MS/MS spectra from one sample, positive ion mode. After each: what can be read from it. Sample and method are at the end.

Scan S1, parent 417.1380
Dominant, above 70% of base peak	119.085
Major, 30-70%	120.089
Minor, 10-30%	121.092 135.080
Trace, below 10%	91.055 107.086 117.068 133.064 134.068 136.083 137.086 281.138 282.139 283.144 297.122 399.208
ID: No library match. Tentative formulas, best first: C20H22FN4O3S+, score 0.83. Top candidate: [M+H]+ of C20H21FN4O3S. If C20H22FN4O3S+: main product ions: 282.139 C17H17FN3+, 135.080 C9H11O+, 119.085 C9H11+. It comes off at 0.8 min.

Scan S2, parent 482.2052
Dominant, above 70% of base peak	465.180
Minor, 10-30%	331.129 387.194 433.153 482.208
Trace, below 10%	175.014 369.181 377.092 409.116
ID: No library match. Formula: undetermined. It comes off at 0.7 min.

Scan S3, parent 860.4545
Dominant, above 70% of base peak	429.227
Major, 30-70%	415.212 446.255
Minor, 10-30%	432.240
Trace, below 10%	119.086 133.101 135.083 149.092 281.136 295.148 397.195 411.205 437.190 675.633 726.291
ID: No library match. Formula: undetermined. Small ions: 133.101 C10H13+, 119.086 C9H11+. It comes off at 0.8 min.

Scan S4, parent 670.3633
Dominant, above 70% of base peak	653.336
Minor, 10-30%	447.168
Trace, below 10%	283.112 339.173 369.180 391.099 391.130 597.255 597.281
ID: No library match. Formula: undetermined. Precursor loses NH3 to 653.336. It comes off at 4.4 min.

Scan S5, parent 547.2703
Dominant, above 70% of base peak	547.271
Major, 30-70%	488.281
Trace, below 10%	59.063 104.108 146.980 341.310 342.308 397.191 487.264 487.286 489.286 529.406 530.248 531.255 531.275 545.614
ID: Best ion formula, uncertain: C25H45N2O7P2+. Another ion of the same compound would help confirm this. It comes off at 2.3 min.

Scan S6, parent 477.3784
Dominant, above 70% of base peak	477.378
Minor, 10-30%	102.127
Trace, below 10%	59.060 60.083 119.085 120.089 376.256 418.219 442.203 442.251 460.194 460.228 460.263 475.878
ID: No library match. Formula: undetermined. Small ions: 119.085 C9H11+, 102.127 C6H16N+. It comes off at 0.6 min.

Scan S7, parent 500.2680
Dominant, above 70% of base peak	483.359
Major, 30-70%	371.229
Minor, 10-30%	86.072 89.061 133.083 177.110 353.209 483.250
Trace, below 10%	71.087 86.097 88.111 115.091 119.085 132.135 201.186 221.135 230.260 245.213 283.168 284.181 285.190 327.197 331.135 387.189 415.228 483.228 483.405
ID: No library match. Formula: undetermined. Small ions: 119.085 C9H11+, 86.097 C5H12N+. It comes off at 0.8 min.

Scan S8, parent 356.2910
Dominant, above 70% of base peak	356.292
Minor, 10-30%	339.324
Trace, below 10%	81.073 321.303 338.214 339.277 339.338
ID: Best ion formula, uncertain: C22H39NNaO+. Another ion of the same compound would help confirm this. It comes off at 3.2 min.

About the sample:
This injection: run type: pooled QC
Dataset: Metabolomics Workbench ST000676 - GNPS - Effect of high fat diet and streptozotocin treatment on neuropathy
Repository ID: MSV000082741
